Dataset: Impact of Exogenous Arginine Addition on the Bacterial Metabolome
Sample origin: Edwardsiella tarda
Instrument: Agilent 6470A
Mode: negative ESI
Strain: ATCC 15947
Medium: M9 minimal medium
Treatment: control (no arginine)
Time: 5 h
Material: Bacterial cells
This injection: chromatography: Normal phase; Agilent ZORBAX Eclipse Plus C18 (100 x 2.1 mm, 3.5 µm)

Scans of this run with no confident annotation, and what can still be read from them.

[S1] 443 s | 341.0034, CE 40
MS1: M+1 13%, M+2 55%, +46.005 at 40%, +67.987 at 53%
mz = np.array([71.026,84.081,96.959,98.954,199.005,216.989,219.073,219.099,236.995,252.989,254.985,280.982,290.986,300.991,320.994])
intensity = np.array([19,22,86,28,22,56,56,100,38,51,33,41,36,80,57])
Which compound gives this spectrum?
Mass differences fit C2H4O2 to 280.982. Formula: undetermined. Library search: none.

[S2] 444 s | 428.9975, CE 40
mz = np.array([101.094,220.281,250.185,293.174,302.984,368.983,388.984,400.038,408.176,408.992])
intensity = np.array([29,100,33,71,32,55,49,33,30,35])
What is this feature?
Likely inorganic or metal-containing ion. This scan alone may not settle the call. Confidence 0.78. The spectrum may be mixed.

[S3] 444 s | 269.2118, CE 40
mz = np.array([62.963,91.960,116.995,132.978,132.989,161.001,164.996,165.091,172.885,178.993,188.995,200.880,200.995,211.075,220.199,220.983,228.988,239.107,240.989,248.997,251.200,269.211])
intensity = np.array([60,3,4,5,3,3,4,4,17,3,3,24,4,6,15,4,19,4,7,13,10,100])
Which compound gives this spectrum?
The ion is C16H29O3-. This scan alone may not settle the call. The spectrum may be mixed.

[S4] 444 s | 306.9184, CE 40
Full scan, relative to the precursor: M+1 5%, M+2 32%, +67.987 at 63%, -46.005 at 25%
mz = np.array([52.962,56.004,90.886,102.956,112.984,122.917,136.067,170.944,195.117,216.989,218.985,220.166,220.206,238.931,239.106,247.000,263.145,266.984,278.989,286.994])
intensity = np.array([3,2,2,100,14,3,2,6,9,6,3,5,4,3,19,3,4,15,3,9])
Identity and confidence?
Likely inorganic or metal-containing ion. Confidence 0.80.

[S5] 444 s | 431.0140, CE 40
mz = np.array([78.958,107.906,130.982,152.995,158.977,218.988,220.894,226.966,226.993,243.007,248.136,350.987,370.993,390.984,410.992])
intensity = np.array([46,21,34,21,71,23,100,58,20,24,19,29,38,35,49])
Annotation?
Likely inorganic or metal-containing ion. This scan alone may not settle the call. Confidence 0.78. The spectrum may be mixed.

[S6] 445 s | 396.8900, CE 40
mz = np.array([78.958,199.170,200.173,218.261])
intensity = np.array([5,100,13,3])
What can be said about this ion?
Likely inorganic or metal-containing ion. This scan alone may not settle the call. Confidence 0.76. The spectrum may be mixed.

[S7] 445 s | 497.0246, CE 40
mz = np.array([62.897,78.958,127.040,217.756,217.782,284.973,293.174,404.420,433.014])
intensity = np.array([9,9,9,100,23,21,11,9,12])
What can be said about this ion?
Likely inorganic or metal-containing ion. Confidence 0.65. The spectrum may be mixed.

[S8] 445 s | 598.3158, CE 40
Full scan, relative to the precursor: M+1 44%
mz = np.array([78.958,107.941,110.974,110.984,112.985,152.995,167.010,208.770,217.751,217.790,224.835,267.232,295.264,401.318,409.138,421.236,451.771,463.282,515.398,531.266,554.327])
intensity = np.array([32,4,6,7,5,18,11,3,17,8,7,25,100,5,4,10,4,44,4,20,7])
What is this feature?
Formula candidates: C29H50N3O6P2-, score 0.16. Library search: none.
